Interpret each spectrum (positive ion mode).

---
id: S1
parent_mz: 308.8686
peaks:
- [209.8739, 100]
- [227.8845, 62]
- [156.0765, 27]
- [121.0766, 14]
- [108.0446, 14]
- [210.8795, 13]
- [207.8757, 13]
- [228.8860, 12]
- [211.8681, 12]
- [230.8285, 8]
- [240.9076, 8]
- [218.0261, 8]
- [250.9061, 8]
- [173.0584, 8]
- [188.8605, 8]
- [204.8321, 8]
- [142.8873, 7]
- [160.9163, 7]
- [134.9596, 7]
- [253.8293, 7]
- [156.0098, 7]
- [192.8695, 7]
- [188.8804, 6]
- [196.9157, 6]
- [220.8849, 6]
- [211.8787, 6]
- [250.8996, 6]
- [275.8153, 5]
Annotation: By mass alone: 108.0446 C6H6NO+. The spectrum may be mixed. RT = 0.2 min Collision energy 15.

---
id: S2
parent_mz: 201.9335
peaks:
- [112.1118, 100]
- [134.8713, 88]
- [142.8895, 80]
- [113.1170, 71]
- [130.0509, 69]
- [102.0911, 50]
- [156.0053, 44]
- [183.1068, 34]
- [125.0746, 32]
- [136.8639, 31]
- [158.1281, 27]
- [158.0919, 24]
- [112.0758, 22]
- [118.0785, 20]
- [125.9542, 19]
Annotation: Unknown. RT = 0.9 min Collision energy 15.

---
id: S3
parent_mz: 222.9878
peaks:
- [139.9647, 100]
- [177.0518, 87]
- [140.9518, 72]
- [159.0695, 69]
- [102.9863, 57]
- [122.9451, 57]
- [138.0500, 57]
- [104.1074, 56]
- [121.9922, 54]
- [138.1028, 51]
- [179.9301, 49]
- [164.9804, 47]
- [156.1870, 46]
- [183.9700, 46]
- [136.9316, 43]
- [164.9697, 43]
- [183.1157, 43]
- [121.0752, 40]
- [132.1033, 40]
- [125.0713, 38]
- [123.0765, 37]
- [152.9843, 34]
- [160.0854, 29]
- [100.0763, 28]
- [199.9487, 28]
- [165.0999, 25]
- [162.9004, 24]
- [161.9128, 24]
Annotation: Unknown. RT = 1.0 min Collision energy 15.

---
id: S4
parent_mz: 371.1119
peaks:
- [136.0617, 100, "C5H6N5+"]
- [250.0927, 8, "C10H12N5O3+"]
- [119.0336, 7, "C4H7O4+"]
- [137.0615, 6]
- [137.0666, 5]
- [120.9665, 5]
- [177.0067, 4]
Annotation: [M+H]+ of C13H18N6O5S; a weak lead is s-adenosyl-l-cysteine, Nc1ncnc2c1ncn2C1OC(CSCC(N)C(=O)O)C(O)C1O or something close to it. Class: 5'-deoxyribonucleosides. Estimated probability 0.52. RT = 1.3 min Collision energy 15.
Structure candidates for C13H18N6O5S [M+H]+, most likely first: s-adenosyl-l-cysteine, Nc1ncnc2c1ncn2C1OC(CSCC(N)C(=O)O)C(O)C1O 0.32; something else 0.68

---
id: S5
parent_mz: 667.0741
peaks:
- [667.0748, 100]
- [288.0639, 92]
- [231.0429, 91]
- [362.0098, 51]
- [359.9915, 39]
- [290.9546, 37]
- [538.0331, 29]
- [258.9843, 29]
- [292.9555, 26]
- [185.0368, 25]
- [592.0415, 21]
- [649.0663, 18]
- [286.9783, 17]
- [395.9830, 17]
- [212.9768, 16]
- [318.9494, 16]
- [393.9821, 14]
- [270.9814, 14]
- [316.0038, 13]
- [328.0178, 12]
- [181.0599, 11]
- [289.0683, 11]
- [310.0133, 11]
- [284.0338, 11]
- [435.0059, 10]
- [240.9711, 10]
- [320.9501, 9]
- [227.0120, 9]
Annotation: Precursor loses H2O to 649.0663, C5H7NO3 to 538.0331. RT = 1.8 min Collision energy 15.

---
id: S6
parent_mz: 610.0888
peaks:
- [250.0930, 100]
- [200.9320, 91]
- [231.0432, 68]
- [296.9525, 66]
- [355.0721, 39]
- [450.0138, 39]
- [216.9846, 36]
- [136.0620, 29, "C5H6N5+"]
- [610.0878, 23, "precursor"]
- [216.9908, 17]
- [314.9638, 16]
- [370.0518, 15]
- [361.0036, 15]
- [288.0652, 14]
- [131.0452, 13]
- [251.0942, 13]
- [177.0333, 11]
- [198.9766, 10, "C5H5NaO5P+"]
- [120.9669, 10]
- [185.0404, 9]
- [234.9963, 9]
- [235.0192, 9]
- [484.1162, 8]
- [158.0420, 8, "C4H9NNaO4+"]
- [409.0801, 7]
- [130.0502, 7]
- [185.0348, 5]
- [211.0189, 5]
Annotation: [M+Na]+ of C17H27N5O14P2; a weak lead is CCOC1OC(COP(=O)(O)OP(=O)(O)OCC2OC(n3cnc4c(N)ncnc43)C(O)C2O)C(O)C1O or something close to it. Class: Purine nucleotides. Estimated probability 0.55. RT = 3.0 min Collision energy 15.
Structure candidates for C17H27N5O14P2 [M+Na]+, most likely first: CCOC1OC(COP(=O)(O)OP(=O)(O)OCC2OC(n3cnc4c(N)ncnc43)C(O)C2O)C(O)C1O 0.55; Nc1ncnc2c1ncn2C1OC(COP(=O)(O)OP(=O)(O)OC2CC(CO)C(O)C(O)C2O)C(O)C1O 0.09; something else 0.36

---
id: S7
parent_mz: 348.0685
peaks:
- [136.0621, 100, "C5H6N5+"]
- [137.0633, 10]
- [119.0349, 5]
Annotation: Likely adenosine 5'-monophosphate, Nc1ncnc2c1ncn2C1OC(COP(=O)(O)O)C(O)C1O or a close isomer (C10H14N5O7P, [M+H]+). Estimated probability 0.83. RT = 3.0 min Collision energy 15.
Structure candidates for C10H14N5O7P [M+H]+, most likely first: adenosine 5'-monophosphate, Nc1ncnc2c1ncn2C1OC(COP(=O)(O)O)C(O)C1O 0.28; 3'-AMP, Nc1ncnc2c1ncn2C1OC(CO)C(OP(=O)(O)O)C1O 0.05; 2'-Adenylic acid, Nc1ncnc2c1ncn2C1OC(CO)C(O)C1OP(=O)(O)O 0.04; something else 0.63

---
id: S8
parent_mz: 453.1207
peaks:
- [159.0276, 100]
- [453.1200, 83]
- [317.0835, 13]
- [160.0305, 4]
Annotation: Ranked ion formulas (unconfirmed): C22H21N4O5S+, score 0.59. The first would be C22H20N4O5S as [M+H]+. RT = 3.0 min Collision energy 15.

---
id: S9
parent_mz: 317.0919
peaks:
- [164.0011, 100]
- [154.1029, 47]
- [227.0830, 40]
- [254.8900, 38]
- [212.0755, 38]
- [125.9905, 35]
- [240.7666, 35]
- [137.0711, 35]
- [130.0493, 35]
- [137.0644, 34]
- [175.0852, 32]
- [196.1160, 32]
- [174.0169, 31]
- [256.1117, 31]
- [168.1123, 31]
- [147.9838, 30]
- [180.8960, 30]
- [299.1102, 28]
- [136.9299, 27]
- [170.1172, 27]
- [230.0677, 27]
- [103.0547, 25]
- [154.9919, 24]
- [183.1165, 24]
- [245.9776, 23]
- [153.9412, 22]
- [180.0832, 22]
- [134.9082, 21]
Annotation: By mass alone: 168.1123 C8H14N3O+, 137.0711 C7H9N2O+, 130.0493 C5H8NO3+, 103.0547 C8H7+. RT = 3.6 min Collision energy 15.

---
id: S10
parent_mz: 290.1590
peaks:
- [111.0444, 100, "C6H7O2+"]
- [290.1597, 44, "precursor"]
- [101.0596, 25, "C5H9O2+"]
- [144.1023, 24, "C7H14NO2+"]
- [213.0756, 9, "C10H13O5+ loss of C3H11NO"]
- [129.0557, 5, "C6H9O3+"]
- [110.0715, 5]
Annotation: Probably CAR 6:1;O2, C13H23NO6, as [M+H]+. Estimated probability 0.77. RT = 3.7 min Collision energy 15.

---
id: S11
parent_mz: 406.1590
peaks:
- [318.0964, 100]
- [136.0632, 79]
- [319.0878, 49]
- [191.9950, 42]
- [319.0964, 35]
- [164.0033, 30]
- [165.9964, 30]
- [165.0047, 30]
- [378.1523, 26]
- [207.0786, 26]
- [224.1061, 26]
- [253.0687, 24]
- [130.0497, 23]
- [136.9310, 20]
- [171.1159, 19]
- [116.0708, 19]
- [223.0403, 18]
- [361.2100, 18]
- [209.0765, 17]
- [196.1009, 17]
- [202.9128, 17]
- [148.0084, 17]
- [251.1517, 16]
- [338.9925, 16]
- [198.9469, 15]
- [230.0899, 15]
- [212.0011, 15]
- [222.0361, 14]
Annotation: By mass alone: 130.0497 C5H8NO3+, 116.0708 C5H10NO2+. RT = 4.2 min Collision energy 15.

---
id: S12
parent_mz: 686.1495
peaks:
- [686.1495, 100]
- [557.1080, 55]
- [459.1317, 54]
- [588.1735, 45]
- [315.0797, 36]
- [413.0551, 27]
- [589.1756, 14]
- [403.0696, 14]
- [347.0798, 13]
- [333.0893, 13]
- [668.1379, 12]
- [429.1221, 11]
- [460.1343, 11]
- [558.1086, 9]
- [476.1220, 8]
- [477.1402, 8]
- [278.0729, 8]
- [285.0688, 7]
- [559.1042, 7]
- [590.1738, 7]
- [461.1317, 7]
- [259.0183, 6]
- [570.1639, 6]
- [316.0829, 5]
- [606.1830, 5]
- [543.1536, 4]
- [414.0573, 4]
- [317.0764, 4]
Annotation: Precursor loses H3PO4 to 588.1735, C5H7NO3 to 557.1080. RT = 4.5 min Collision energy 15.

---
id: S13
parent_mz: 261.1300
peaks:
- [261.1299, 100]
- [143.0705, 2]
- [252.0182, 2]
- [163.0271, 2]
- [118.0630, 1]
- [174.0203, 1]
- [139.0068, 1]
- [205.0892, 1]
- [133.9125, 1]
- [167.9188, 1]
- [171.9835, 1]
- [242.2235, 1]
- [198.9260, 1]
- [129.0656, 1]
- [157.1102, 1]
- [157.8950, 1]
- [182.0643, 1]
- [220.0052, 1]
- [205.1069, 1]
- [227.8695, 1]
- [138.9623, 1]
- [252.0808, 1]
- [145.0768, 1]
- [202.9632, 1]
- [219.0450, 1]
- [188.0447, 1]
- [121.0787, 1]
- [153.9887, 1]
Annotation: By mass alone: 129.0656 C5H9N2O2+. RT = 4.5 min Collision energy 15.

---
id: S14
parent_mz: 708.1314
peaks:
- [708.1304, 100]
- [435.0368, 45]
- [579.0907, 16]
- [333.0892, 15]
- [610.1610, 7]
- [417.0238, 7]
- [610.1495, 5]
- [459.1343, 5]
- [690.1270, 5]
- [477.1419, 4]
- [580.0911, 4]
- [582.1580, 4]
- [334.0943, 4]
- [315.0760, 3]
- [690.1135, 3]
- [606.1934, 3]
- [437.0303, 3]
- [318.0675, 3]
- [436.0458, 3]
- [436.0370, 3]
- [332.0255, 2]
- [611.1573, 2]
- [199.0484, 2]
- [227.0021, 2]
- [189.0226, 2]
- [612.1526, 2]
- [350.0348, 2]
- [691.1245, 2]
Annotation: Precursor loses H2O to 690.1270, H3PO4 to 610.1610, C5H7NO3 to 579.0907. RT = 4.5 min Collision energy 15.

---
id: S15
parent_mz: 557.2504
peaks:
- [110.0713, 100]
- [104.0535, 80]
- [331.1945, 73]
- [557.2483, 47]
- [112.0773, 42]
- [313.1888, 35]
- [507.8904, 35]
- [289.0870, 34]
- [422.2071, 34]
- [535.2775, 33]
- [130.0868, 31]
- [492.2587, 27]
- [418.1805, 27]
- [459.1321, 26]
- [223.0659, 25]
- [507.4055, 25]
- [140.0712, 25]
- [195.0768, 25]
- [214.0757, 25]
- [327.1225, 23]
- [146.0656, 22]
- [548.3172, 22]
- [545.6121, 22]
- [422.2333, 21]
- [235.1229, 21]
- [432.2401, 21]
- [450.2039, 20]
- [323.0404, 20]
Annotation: By mass alone: 140.0712 C7H10NO2+, 130.0868 C6H12NO2+, 110.0713 C5H8N3+. Possible markers: 110.0713 (histidine immonium). The spectrum may be mixed. RT = 4.8 min Collision energy 15.

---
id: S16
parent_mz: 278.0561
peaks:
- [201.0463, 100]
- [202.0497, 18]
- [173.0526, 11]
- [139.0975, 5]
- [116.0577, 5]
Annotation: Best ion formula, uncertain: C15H13KNO2+. This ion alone may not settle the call. Some main peaks are unassigned, so the spectrum may be mixed. RT = 5.0 min Collision energy 15.

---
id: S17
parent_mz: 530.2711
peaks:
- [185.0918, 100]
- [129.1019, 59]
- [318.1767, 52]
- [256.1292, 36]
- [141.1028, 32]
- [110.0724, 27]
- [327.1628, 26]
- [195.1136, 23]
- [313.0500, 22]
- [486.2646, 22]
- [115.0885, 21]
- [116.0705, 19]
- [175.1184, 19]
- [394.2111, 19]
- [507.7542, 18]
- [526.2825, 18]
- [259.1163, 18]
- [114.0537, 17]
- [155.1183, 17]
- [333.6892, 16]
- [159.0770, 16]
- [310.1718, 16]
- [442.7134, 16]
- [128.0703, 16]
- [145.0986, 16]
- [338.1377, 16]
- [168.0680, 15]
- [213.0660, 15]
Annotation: By mass alone: 155.1183 C8H15N2O+, 141.1028 C7H13N2O+, 116.0705 C5H10NO2+. The spectrum may be mixed. RT = 5.7 min Collision energy 15.

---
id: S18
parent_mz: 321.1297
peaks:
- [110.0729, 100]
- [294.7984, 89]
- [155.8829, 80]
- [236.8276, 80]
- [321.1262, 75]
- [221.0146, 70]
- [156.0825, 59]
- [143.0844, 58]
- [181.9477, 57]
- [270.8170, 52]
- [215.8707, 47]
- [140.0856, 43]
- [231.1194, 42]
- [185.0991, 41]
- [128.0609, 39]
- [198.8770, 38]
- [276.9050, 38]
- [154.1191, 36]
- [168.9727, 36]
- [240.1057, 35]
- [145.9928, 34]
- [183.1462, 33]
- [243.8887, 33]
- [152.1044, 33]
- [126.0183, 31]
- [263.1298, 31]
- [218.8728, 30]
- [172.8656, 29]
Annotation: By mass alone: 126.0183 C5H4NO3+. RT = 5.8 min Collision energy 15.

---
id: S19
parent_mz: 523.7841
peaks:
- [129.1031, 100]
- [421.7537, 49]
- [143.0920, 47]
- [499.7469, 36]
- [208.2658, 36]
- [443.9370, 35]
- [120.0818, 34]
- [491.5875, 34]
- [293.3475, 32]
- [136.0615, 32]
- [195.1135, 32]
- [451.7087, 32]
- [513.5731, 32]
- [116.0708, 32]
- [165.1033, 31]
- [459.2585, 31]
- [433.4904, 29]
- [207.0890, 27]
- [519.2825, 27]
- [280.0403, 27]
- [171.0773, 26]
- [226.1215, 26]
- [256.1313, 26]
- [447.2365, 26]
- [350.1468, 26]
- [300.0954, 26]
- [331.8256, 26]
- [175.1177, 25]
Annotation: By mass alone: 143.0920 C5H11N4O+, 129.1031 C6H13N2O+, 120.0818 C8H10N+, 116.0708 C5H10NO2+. Possible markers: 120.0818 (phenylalanine immonium). The spectrum may be mixed. RT = 7.3 min Collision energy 15.

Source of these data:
Mass spectrometer: Waters SYNAPT G2-S
